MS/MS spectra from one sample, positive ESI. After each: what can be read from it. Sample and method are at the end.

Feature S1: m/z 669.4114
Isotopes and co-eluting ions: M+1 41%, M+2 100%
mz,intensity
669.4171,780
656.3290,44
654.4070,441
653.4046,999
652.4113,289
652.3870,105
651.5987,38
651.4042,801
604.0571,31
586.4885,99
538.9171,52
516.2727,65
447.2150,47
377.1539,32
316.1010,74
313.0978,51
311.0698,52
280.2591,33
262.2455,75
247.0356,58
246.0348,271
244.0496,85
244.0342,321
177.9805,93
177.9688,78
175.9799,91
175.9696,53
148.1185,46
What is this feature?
Precursor loses NH3 to 652.3870, H2O to 651.4042. Eluted at 329 s. CE 20.

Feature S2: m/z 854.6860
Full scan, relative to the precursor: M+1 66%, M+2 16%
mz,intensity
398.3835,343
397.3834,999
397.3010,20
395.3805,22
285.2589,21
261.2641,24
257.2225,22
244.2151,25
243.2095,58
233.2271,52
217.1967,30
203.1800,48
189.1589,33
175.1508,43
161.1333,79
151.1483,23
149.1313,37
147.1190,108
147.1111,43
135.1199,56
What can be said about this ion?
CCC=CCC=CCC=CCCCCCCCC(=O)OCC1OC(OC2CCC3(C)C(=CCC4C3CCC3(C)C(C(C)CCC(CC)C(C)C)CCC43)C2)C(O)C(O)C1O or a close isomer (C53H88O7, [M+NH4]+). Likely class: Steroids and steroid derivatives. This scan alone may not settle the call. Eluted at 338 s. CE 20.
Peak formulas, by exact mass: 397.3834: C29H49+; 243.2095: C18H27+; 233.2271: C17H29+; 203.1800: C15H23+; 161.1333: C12H17+
Possible structures for C53H88O7 [M+NH4]+ (probability): CCC=CCC=CCC=CCCCCCCCC(=O)OCC1OC(OC2CCC3(C)C(=CCC4C3CCC3(C)C(C(C)CCC(CC)C(C)C)CCC43)C2)C(O)C(O)C1O: 24%; not listed: 76%

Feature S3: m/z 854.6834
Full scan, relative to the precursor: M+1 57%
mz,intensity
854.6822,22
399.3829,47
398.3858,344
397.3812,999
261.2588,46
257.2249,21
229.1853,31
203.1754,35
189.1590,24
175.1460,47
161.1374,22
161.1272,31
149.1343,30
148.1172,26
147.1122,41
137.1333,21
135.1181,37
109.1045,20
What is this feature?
CCC=CCC=CCC=CCCCCCCCC(=O)OCC1OC(OC2CCC3(C)C(=CCC4C3CCC3(C)C(C(C)CCC(CC)C(C)C)CCC43)C2)C(O)C(O)C1O or a close isomer (C53H88O7, [M+NH4]+). Likely class: Steroids and steroid derivatives. This scan alone may not settle the call. Eluted at 338 s. CE 20.
Peak formulas, by exact mass: 854.6822: C53H92NO7+ (precursor); 397.3812: C29H49+; 261.2588: C19H33+
Possible structures for C53H88O7 [M+NH4]+ (probability): CCC=CCC=CCC=CCCCCCCCC(=O)OCC1OC(OC2CCC3(C)C(=CCC4C3CCC3(C)C(C(C)CCC(CC)C(C)C)CCC43)C2)C(O)C(O)C1O: 24%; not listed: 76%

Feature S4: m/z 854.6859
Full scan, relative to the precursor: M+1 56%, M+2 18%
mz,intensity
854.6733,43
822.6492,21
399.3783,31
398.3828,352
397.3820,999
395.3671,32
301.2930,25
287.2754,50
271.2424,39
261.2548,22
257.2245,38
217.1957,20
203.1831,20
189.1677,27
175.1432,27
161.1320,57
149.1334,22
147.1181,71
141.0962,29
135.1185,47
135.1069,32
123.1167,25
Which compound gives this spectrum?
Tentatively CCC=CCC=CCC=CCCCCCCCC(=O)OCC1OC(OC2CCC3(C)C(=CCC4C3CCC3(C)C(C(C)CCC(CC)C(C)C)CCC43)C2)C(O)C(O)C1O or a related isomer (C53H88O7, [M+NH4]+). Likely class: Steroids and steroid derivatives. This scan alone may not settle the call. Eluted at 339 s. CE 20.
Peak formulas, by exact mass: 397.3820: C29H49+; 161.1320: C12H17+
Possible structures for C53H88O7 [M+NH4]+ (probability): CCC=CCC=CCC=CCCCCCCCC(=O)OCC1OC(OC2CCC3(C)C(=CCC4C3CCC3(C)C(C(C)CCC(CC)C(C)C)CCC43)C2)C(O)C(O)C1O: 19%; not listed: 81%

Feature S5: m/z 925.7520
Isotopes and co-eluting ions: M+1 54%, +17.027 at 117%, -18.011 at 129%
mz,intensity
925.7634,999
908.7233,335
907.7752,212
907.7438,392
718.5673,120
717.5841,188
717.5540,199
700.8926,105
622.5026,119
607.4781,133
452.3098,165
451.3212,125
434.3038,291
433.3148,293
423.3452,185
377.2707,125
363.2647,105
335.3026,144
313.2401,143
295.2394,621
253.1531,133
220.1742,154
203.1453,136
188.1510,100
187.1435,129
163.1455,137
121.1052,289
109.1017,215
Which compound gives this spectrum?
Precursor loses H2O to 907.7438. By mass alone: 109.1017 C8H13+. Eluted at 335 s. CE 20.

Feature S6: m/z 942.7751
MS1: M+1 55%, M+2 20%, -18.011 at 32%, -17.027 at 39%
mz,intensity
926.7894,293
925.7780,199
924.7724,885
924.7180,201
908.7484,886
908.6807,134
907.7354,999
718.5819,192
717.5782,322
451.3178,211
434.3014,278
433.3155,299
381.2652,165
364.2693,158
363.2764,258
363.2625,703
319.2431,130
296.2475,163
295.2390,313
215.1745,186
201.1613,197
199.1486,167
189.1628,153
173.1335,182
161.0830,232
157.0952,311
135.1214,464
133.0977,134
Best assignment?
A weak lead: HexCer 52:5;O3, C58H105NO9, [M+H-H2O]+. Eluted at 324 s. CE 20.
Peak formulas, by exact mass: 908.7484: C58H100O7+•; 907.7354: C58H99O7+ (H2O + NH3 lost); 451.3178: C30H43O3+; 434.3014: C26H42O5+•; 433.3155: C23H45O7+; 381.2652: C22H37O5+; 364.2693: C18H38NO6+; 319.2431: C24H31+; 199.1486: C15H19+; 189.1628: C14H21+; 173.1335: C13H17+; 161.0830: C10H11NO+•

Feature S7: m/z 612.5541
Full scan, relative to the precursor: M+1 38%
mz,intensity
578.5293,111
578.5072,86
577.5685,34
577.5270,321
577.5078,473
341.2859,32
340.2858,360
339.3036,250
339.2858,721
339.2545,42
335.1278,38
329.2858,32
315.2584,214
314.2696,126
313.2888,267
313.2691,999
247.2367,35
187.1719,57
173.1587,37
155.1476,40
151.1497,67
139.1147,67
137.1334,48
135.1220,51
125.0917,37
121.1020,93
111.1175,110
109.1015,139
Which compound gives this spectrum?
Ion formula C37H74NO5+; adduct and structure open. This scan alone may not settle the call. Some main peaks are unassigned, so the spectrum may be mixed. Eluted at 324 s. CE 20.

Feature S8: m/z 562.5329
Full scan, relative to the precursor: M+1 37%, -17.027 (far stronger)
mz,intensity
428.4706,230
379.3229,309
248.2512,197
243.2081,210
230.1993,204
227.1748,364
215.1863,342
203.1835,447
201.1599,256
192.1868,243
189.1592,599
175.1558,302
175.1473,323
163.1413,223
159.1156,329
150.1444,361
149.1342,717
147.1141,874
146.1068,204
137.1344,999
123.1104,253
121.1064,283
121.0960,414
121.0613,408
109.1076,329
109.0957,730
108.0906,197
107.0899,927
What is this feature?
Ion formula probably C40H68N+. Some main peaks are unassigned, so the spectrum may be mixed. Eluted at 330 s. CE 20.

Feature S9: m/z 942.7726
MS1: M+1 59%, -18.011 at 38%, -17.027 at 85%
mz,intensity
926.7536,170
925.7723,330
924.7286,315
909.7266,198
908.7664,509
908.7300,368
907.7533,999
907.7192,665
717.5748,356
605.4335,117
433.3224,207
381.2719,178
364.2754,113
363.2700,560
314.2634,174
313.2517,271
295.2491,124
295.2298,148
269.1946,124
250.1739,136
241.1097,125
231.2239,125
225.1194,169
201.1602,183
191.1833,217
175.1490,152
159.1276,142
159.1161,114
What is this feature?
By mass alone: 159.1161 C12H15+. Eluted at 335 s. CE 20.

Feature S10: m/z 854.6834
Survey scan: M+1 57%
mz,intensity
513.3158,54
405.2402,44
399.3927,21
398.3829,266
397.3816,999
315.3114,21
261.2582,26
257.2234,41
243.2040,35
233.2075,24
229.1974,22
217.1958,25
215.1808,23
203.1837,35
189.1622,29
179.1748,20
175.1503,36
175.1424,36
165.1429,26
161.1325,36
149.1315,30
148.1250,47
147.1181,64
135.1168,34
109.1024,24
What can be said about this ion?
CCC=CCC=CCC=CCCCCCCCC(=O)OCC1OC(OC2CCC3(C)C(=CCC4C3CCC3(C)C(C(C)CCC(CC)C(C)C)CCC43)C2)C(O)C(O)C1O or a close isomer (C53H88O7, [M+NH4]+). Likely class: Steroids and steroid derivatives. This scan alone may not settle the call. Eluted at 338 s. CE 20.
Peak formulas, by exact mass: 405.2402: C27H33O3+; 397.3816: C29H49+
Possible structures for C53H88O7 [M+NH4]+ (probability): CCC=CCC=CCC=CCCCCCCCC(=O)OCC1OC(OC2CCC3(C)C(=CCC4C3CCC3(C)C(C(C)CCC(CC)C(C)C)CCC43)C2)C(O)C(O)C1O: 24%; not listed: 76%

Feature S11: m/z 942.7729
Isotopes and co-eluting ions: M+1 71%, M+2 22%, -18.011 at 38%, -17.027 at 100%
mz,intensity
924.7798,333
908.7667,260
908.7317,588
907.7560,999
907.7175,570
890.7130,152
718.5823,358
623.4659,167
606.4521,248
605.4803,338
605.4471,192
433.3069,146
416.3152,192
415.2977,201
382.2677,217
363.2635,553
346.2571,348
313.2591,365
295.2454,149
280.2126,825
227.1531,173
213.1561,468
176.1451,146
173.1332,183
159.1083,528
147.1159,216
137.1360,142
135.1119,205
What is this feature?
By mass alone: 173.1332 C13H17+, 135.1119 C5H15N2O2+. Eluted at 336 s. CE 20.

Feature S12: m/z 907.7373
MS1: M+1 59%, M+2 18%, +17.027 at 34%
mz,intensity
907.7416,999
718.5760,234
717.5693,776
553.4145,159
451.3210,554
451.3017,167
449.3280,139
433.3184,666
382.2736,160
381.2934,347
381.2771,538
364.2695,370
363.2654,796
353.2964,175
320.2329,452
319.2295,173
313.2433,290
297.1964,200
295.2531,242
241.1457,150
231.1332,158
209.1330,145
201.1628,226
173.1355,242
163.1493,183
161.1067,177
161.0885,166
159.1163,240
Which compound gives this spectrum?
By mass alone: 163.1493 C12H19+, 161.1067 C10H13N2+, 159.1163 C12H15+. Eluted at 325 s. CE 20.

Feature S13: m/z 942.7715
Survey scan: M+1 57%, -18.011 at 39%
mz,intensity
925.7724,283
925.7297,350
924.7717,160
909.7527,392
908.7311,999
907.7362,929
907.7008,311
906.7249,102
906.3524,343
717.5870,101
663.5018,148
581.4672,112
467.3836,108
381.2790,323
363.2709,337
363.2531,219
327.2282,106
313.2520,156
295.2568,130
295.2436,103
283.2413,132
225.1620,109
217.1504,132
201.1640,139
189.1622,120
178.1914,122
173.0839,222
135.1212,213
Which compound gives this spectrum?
A weak lead: HexCer 52:5;O3, C58H105NO9, [M+H-H2O]+. Eluted at 325 s. CE 20.
Peak formulas, by exact mass: 925.7724: C58H103NO7+•; 908.7311: C57H98NO7+ (CH6O lost); 907.7362: C58H99O7+ (H2O + NH3 lost); 906.7249: C58H98O7+•; 717.5870: C44H79NO6+•; 581.4672: C34H63NO6+•; 381.2790: C26H37O2+; 363.2531: C22H35O4+; 313.2520: C22H33O+; 295.2436: C22H31+; 283.2413: C21H31+; 201.1640: C15H21+; 173.0839: C11H11NO+•

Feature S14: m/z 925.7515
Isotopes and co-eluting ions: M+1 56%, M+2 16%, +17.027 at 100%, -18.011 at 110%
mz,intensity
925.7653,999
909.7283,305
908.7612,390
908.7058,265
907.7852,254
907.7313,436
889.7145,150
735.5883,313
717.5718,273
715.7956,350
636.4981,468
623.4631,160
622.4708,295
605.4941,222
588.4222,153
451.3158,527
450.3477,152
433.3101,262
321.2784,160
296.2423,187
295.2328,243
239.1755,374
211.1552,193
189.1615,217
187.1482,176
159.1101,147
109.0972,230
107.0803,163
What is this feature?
Unknown. Eluted at 336 s. CE 20.

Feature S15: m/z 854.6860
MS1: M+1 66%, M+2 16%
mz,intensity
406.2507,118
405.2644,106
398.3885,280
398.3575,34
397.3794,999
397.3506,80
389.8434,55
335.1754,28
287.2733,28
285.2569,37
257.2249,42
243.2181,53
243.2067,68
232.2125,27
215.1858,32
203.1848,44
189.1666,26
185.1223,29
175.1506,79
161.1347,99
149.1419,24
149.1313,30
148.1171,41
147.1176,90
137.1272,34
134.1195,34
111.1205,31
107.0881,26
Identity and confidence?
Ion formula C53H92NO7+; adduct and structure open. This scan alone may not settle the call. Eluted at 337 s. CE 20.

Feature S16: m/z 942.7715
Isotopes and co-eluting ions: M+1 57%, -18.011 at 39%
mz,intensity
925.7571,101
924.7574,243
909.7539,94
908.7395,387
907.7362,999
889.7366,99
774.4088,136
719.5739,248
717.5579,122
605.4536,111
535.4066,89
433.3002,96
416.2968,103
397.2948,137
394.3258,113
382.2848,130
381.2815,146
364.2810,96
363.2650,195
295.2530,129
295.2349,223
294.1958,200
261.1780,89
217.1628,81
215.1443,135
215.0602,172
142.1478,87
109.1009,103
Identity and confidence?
Precursor loses H2O + NH3 to 907.7362. By mass alone: 109.1009 C8H13+. Eluted at 325 s. CE 20.

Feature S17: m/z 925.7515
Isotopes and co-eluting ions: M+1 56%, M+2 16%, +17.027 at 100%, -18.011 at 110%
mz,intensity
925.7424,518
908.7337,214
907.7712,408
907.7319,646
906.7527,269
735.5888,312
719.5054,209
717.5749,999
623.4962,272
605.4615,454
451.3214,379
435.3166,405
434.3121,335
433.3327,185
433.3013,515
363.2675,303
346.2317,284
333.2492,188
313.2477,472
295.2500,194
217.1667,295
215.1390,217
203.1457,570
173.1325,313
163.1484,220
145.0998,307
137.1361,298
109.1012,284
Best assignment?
By mass alone: 173.1325 C13H17+, 163.1484 C12H19+, 109.1012 C8H13+. Eluted at 336 s. CE 20.

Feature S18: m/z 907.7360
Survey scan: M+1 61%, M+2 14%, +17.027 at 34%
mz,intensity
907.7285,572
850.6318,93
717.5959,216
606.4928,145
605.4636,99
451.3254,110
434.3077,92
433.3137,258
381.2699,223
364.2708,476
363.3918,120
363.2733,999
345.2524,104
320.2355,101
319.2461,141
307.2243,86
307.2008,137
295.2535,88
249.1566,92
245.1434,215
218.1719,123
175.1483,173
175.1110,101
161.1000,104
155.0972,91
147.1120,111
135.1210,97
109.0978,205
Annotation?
By mass alone: 147.1120 C6H15N2O2+. Eluted at 335 s. CE 20.

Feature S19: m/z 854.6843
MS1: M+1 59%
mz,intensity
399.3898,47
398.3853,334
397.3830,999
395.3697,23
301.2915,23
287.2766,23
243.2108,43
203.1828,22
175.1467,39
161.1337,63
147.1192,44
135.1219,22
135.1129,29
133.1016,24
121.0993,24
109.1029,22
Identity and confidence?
CCC=CCC=CCC=CCCCCCCCC(=O)OCC1OC(OC2CCC3(C)C(=CCC4C3CCC3(C)C(C(C)CCC(CC)C(C)C)CCC43)C2)C(O)C(O)C1O or a close isomer (C53H88O7, [M+NH4]+). Likely class: Steroids and steroid derivatives. This scan alone may not settle the call. Eluted at 340 s. CE 20.
Peak formulas, by exact mass: 397.3830: C29H49+; 243.2108: C18H27+
Possible structures for C53H88O7 [M+NH4]+ (probability): CCC=CCC=CCC=CCCCCCCCC(=O)OCC1OC(OC2CCC3(C)C(=CCC4C3CCC3(C)C(C(C)CCC(CC)C(C)C)CCC43)C2)C(O)C(O)C1O: 24%; not listed: 76%

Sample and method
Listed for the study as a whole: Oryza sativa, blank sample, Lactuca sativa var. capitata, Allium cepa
MS platform: Waters Xevo G2 Q-Tof
This injection: organism: Citrus sphaerocarpa; biomaterial provider: Hoshi University; tissue: pericarp
Dataset: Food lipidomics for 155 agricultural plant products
